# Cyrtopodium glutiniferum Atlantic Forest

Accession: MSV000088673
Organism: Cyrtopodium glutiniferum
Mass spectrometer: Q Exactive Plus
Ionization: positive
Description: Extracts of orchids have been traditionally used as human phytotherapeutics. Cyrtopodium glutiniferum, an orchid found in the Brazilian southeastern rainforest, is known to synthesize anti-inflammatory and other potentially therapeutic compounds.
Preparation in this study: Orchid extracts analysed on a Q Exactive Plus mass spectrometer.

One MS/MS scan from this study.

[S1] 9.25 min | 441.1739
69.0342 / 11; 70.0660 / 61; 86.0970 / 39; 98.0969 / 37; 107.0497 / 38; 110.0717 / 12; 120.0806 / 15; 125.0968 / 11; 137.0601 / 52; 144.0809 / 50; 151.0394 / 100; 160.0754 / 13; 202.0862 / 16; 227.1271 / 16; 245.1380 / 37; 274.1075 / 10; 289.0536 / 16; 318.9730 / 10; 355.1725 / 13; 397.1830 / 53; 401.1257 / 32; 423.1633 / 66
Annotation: By mass alone: 151.0394 C8H7O3+, 125.0968 C8H13O+, 110.0717 C5H8N3+, 107.0497 C7H7O+, 98.0969 C6H12N+, 86.0970 C5H12N+, 69.0342 C4H5O+.
